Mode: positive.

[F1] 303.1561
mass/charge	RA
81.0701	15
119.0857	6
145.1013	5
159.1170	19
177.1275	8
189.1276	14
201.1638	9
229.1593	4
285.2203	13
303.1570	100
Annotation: Low-mass fragments fit 159.1170 C12H15+, 145.1013 C11H13+, 119.0857 C9H11+, 81.0701 C6H9+. Observed at 9.9 min.

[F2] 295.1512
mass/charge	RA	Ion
85.0286	36	C4H5O2+
95.0856	33	C7H11+
109.1012	67	C8H13+
123.1169	30	C9H15+
137.0962	44	C9H13O+
141.1274	51	C9H17O+
155.1069	68	C9H15O2+
193.1225	30	C12H17O2+
221.1173	40	C13H17O3+ loss of CH7NaO2
295.1523	100	C14H24NaO5+ precursor
Annotation: Tentative composition C14H24NaO5+. Another ion of the same compound would help confirm this. Observed at 10.0 min.

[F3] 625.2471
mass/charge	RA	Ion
105.0699	2	C8H9+
115.0864	3
195.0634	18	C8H12NaO4+
281.0995	35	C12H18NaO6+
339.0876	2	C19H15O6+
367.1366	22	C16H24NaO8+
453.1754	12	C22H29O10+
539.2053	7
598.3670	2
625.2448	100	C28H42NaO14+ precursor
Annotation: Tentatively CC1CC(=O)OC(C)CC(=O)OC(C)CC(=O)OC(C)CC(=O)OC(C)CC(=O)OC(C)CC(=O)OC(C)CC(=O)O1 (C28H42O14, [M+Na]+). Class: Carboxylic acids and derivatives. Observed at 10.0 min.
Ranked candidates for C28H42O14 [M+Na]+: CC1CC(=O)OC(C)CC(=O)OC(C)CC(=O)OC(C)CC(=O)OC(C)CC(=O)OC(C)CC(=O)OC(C)CC(=O)O1 (58%); CCC1OC(=O)C(CC)OC(=O)C(CC)OC(=O)C(CC)OC(=O)C(CC)OC(=O)C(CC)OC(=O)C(CC)OC1=O (6%); not listed (36%)

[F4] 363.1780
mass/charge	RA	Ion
90.9768	5
95.0856	4	C7H11+
107.0856	4	C8H11+
109.1015	4
119.0859	4	C9H11+
123.0809	5	C8H11O+
133.1013	5	C10H13+
305.2098	6
307.1149	100	C14H20NaO6+ loss of C4H8
363.1776	18	C18H28NaO6+ precursor
Annotation: Tentative composition C18H28NaO6+. Observed at 10.0 min.

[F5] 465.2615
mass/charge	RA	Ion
81.0701	16	C6H9+
83.0857	14	C6H11+
95.0856	13	C7H11+
97.1013	9	C7H13+
98.9843	18	H4O4P+
121.1013	12	C9H13+
135.1169	10	C10H15+
155.0105	47	C3H8O5P+
311.2576	100	C19H35O3+
447.2523	11	C22H40O7P+ loss of H2O
Annotation: Tentative composition C22H42O8P+. Observed at 10.1 min.

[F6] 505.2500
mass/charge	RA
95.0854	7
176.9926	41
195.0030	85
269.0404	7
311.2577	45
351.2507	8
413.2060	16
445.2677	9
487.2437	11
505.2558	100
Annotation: Low-mass fragments fit 95.0854 C7H11+. Observed at 10.1 min.

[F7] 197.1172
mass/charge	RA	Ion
95.0856	16	C7H11+
107.0855	21	C8H11+ loss of C3H6O3
109.1012	16	C8H13+ loss of C3H4O3
133.1015	25	C10H13+ loss of CH2O2 + H2O
135.1168	24	C10H15+ loss of CH2O3
137.0963	18	C9H13O+ loss of C2H4O2
138.0665	16
161.0965	18	C11H13O+ loss of 2 H2O
179.1068	50	C11H15O2+ loss of H2O
197.1173	100	C11H17O3+ precursor
Annotation: [M+H]+ of C11H16O3; probably Loliolide, CC1(C)CC(O)CC2(C)OC(=O)C=C12 or a near isomer. Class: Benzofurans. Observed at 10.1 min.
Ranked candidates for C11H16O3 [M+H]+: Loliolide, CC1(C)CC(O)CC2(C)OC(=O)C=C12 (40%); not listed (60%)

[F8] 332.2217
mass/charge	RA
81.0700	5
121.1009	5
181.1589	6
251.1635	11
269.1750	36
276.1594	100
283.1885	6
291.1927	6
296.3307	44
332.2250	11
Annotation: Losses from the precursor: C4H8 to 276.1594. Low-mass fragments fit 121.1009 C9H13+. Observed at 10.2 min.

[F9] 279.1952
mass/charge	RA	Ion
81.0701	5	C6H9+
113.0963	7	C7H13O+
145.1014	5	C11H13+
149.0236	13
187.1483	5	C14H19+ loss of C3H8O3
189.1276	9	C13H17O+ loss of C4H10O2
215.1434	9	C15H19O+ loss of C2H8O2
219.1748	8	C15H23O+ loss of C2H4O2
247.1694	11	C16H23O2+ loss of CH4O
279.1954	100	C17H27O3+ precursor
Annotation: Composition C17H27O3+; not identified further. Observed at 10.2 min.

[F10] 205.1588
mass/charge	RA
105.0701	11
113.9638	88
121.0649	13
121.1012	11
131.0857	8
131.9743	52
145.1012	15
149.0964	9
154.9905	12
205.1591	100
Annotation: Composition C14H21O+; not identified further. Observed at 10.2 min.

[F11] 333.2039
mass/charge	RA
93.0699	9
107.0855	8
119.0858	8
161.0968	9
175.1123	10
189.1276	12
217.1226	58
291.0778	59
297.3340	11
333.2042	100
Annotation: Tentative composition C18H30NaO4+. A better scan would help confirm this. Observed at 10.2 min.

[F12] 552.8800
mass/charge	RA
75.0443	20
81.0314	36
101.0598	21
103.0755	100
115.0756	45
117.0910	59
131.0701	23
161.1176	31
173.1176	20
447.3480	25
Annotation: Low-mass fragments fit 173.1176 C9H17O3+, 161.1176 C8H17O3+, 131.0701 C6H11O3+, 117.0910 C6H13O2+, 115.0756 C6H11O2+, 103.0755 C5H11O2+, 101.0598 C5H9O2+, 75.0443 C3H7O2+. Observed at 10.2 min.

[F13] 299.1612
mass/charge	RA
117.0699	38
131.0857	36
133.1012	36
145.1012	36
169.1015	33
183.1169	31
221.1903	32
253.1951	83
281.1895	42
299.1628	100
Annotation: Low-mass fragments fit 145.1012 C11H13+, 133.1012 C10H13+, 131.0857 C10H11+, 117.0699 C9H9+. Observed at 10.3 min.

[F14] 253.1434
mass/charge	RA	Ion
133.1013	69	C10H13+
147.1169	52	C11H15+
149.1326	49	C11H17+
153.0547	61	C8H9O3+
165.0548	53	C9H9O3+ loss of C5H12O
177.1274	23	C12H17O+ loss of C2H4O3
189.1639	67
193.1224	51	C12H17O2+ loss of C2H4O2
207.1745	48
221.1176	100	C13H17O3+ loss of CH4O
Annotation: Ion C14H21O4+, likely [M+H]+ of C14H20O4; structure open. Observed at 10.3 min.

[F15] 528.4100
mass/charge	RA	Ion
85.1014	27	C6H13+
89.0598	100	C4H9O2+
103.0757	9	C5H11O2+
117.0913	10	C6H13O2+
133.0861	56	C6H13O3+
177.1124	22	C8H17O4+
229.2164	10	C14H29O2+
273.2435	6	C16H33O3+
447.3484	7
511.3837	11	C26H55O9+ loss of NH3
Annotation: Tentatively CCCCCCCCCCOCCOCCOCCOCCOCCOCCOCCOCCO or a related isomer (C26H54O9, [M+NH4]+). Class: Organooxygen compounds. Observed at 10.3 min.
Ranked candidates for C26H54O9 [M+NH4]+: CCCCCCCCCCOCCOCCOCCOCCOCCOCCOCCOCCO (69%); not listed (31%)

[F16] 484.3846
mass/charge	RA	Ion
85.1013	24	C6H13+
89.0597	100	C4H9O2+
117.0910	27	C6H13O2+
123.0805	23	C8H11O+
131.0701	25	C6H11O3+
133.0861	73	C6H13O3+
145.0863	25	C7H13O3+
177.1127	14	C8H17O4+
327.1996	14
466.3329	33
Annotation: Tentative composition C24H54NO8+. Observed at 10.4 min.
Ranked candidates for C24H50O8 [M+NH4]+: CCCCCCCCCCOCCOCCOCCOCCOCCOCCOCCO (29%); not listed (71%)

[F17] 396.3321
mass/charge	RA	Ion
85.1014	31	C6H13+
89.0598	100	C4H9O2+
95.0857	12	C7H11+
109.1014	23	C8H13+
115.0757	11	C6H11O2+
133.0863	66	C6H13O3+
152.1076	21	C9H14NO+
239.1490	34	C10H23O6+
355.1894	17
379.3065	42	C20H43O6+ loss of NH3
Annotation: Tentative composition C20H46NO6+. Class: Organooxygen compounds. Observed at 10.4 min.

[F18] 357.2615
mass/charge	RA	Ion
95.0855	5	C7H11+
109.1012	5	C8H13+
121.0649	5	C8H9O+
121.1011	3	C9H13+
139.0754	15	C8H11O2+
167.0705	7
185.0811	18
279.2315	3	C18H31O2+ loss of H7NaO3
296.2937	3
357.2623	100	C18H38NaO5+ precursor
Annotation: Ion C18H38NaO5+, likely [M+Na]+ of C18H38O5; structure open. Class: Organooxygen compounds. Another ion of the same compound would help confirm this. Observed at 10.4 min.

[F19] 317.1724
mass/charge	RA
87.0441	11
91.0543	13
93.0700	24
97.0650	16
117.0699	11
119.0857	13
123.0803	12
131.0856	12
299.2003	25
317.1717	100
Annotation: Low-mass fragments fit 131.0856 C10H11+, 123.0803 C8H11O+, 119.0857 C9H11+, 117.0699 C9H9+, 97.0650 C6H9O+, 93.0700 C7H9+, 91.0543 C7H7+, 87.0441 C4H7O2+. Often a marker: 91.0543 (benzyl or tropylium); isomers are possible. Observed at 10.4 min.

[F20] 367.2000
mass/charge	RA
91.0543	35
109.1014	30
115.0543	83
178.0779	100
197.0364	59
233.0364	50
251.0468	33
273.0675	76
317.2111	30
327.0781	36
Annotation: Low-mass fragments fit 115.0543 C9H7+, 109.1014 C8H13+, 91.0543 C7H7+. Often a marker: 91.0543 (benzyl or tropylium); isomers are possible. Observed at 10.5 min.

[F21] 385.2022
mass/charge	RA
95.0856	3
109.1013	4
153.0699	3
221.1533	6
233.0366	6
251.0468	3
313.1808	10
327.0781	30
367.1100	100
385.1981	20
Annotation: Tentative composition C18H34NaO5S+. A better scan would help confirm this. Much of the strong signal is not assigned to this ion. Observed at 10.5 min.

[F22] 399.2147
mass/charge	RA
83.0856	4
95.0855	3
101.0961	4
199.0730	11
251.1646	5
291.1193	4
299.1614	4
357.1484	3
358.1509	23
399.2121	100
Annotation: Low-mass fragments fit 101.0961 C6H13O+, 95.0855 C7H11+, 83.0856 C6H11+. Observed at 10.5 min.

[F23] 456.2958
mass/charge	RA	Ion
99.0441	16	C5H7O2+
127.0391	25	C6H7O3+
145.0496	12	C6H9O4+
183.1018	8	C10H15O3+
200.1283	26	C10H18NO3+
238.1439	100	C13H20NO3+
266.1385	46	C14H20NO4+
284.1485	6	C14H22NO5+
340.2123	29	C18H30NO5+
382.2227	41	C20H32NO6+ loss of C4H10O
Annotation: Tentative composition C24H42NO7+. Observed at 10.5 min.

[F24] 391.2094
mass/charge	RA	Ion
109.1012	5	C8H13+
123.0803	6	C8H11O+
133.1015	4	C10H13+
149.0236	62	C8H5O3+
167.0339	7	C8H7O4+
197.0813	5	C10H13O4+
231.1384	4	C15H19O2+
279.0834	17	C12H16NaO6+
335.1835	4	C17H28NaO5+ loss of C3H4O
391.2090	100	C20H32NaO6+ precursor
Annotation: Tentative composition C20H32NaO6+. Observed at 10.5 min.

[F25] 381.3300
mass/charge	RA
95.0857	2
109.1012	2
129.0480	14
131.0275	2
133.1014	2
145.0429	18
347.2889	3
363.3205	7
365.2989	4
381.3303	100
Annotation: Losses from the precursor: H2O to 363.3205. Low-mass fragments fit 133.1014 C10H13+, 109.1012 C8H13+, 95.0857 C7H11+. Observed at 10.6 min.

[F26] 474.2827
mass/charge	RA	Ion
207.1383	4	C13H19O2+
216.1002	2	C11H15NNaO2+
219.0628	2	C10H12NaO4+
234.1492	7	C14H20NO2+
262.1440	1	C15H20NO3+
280.1537	1	C15H22NO4+
302.1361	8	C15H21NNaO4+
362.1581	14	C17H25NNaO6+
414.2622	11	C23H37NNaO4+ loss of C2H4O2
474.2831	100	C25H41NNaO6+ precursor
Annotation: Ion C25H41NNaO6+, likely [M+Na]+ of C25H41NO6; structure open. Observed at 10.6 min.

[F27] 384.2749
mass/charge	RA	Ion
84.0447	10	C4H6NO+
114.0551	15	C5H8NO2+
156.0658	100	C7H10NO3+
212.1285	28	C11H18NO3+
254.1390	43	C13H20NO4+
272.1493	8	C13H22NO5+
310.2011	51	C17H28NO4+ loss of C4H10O
346.2726	23
367.1104	11
384.2745	6	C21H38NO5+ precursor
Annotation: Tentative composition C21H38NO5+. Observed at 10.6 min.

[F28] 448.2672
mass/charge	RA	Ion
163.1120	5	C11H15O+
190.1230	7	C12H16NO+
199.0967	6	C10H15O4+
208.1333	4	C12H18NO2+
236.1283	7	C13H18NO3+
249.1102	5	C12H18NaO4+
254.1389	17	C13H20NO4+
332.1835	10	C17H27NNaO4+
388.2464	23	C21H35NNaO4+ loss of C2H4O2
448.2672	100	C23H39NNaO6+ precursor
Annotation: Tentative composition C23H39NNaO6+. Another ion of the same compound would help confirm this. Observed at 10.6 min.

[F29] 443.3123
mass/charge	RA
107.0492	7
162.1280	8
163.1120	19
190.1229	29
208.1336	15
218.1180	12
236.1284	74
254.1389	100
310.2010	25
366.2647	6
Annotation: Low-mass fragments fit 163.1120 C11H15O+, 162.1280 C11H16N+, 107.0492 C7H7O+. Tentative formulas, best first: C23H43N2O6+, score 0.47. Observed at 10.6 min.

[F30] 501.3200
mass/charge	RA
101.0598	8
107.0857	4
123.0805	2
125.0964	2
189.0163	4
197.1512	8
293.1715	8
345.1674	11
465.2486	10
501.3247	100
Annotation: Low-mass fragments fit 125.0964 C8H13O+, 123.0805 C8H11O+, 107.0857 C8H11+, 101.0598 C5H9O2+. Observed at 10.6 min.

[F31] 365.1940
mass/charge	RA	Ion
111.0442	41	C6H7O2+
129.0547	23	C6H9O3+
139.1120	9	C9H15O+
176.1071	20
177.1107	24
193.0466	9	C8H10NaO4+
253.0683	30	C10H14NaO6+
305.1713	12
333.2275	11
365.1941	100	C18H30NaO6+ precursor
Annotation: Tentative composition C18H30NaO6+. A better scan would help confirm this. Observed at 10.7 min.

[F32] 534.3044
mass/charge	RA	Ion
211.0961	7	C11H15O4+
216.1386	11	C14H18NO+
234.1495	8	C14H20NO2+
244.1336	8	C15H18NO2+
262.1437	8	C15H20NO3+
280.1541	15	C15H22NO4+
414.2634	7
418.2212	8	C21H33NNaO6+
474.2831	25	C25H41NNaO6+ loss of C2H4O2
534.3022	100	C27H45NNaO8+ precursor
Annotation: Ion C27H45NNaO8+, likely [M+Na]+ of C27H45NO8; structure open. Observed at 10.7 min.

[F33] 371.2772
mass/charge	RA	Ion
95.0857	4	C7H11+
109.1014	5	C8H13+
121.0650	3	C8H9O+
121.1014	3	C9H13+
142.1596	4
143.1628	4
167.0342	6
185.0816	3
311.1634	3
371.2770	100	C19H40NaO5+ precursor
Annotation: Ion C19H40NaO5+, likely [M+Na]+ of C19H40O5; structure open. Class: Organooxygen compounds. Another ion of the same compound would help confirm this. Observed at 10.7 min.

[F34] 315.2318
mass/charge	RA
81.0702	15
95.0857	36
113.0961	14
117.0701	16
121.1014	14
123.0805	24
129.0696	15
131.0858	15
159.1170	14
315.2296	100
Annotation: Low-mass fragments fit 159.1170 C12H15+, 131.0858 C10H11+, 129.0696 C10H9+, 123.0805 C8H11O+, 121.1014 C9H13+, 117.0701 C9H9+, 113.0961 C7H13O+, 95.0857 C7H11+, 81.0702 C6H9+. Observed at 10.7 min.

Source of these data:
Organism: Pseudo-nitzschia delicatissima
MS platform: Q-Exactive
Run details: material: culture dissolved organic matter; extract: filtered (DOM)
Study: Pseudonitzschia Metabolomes
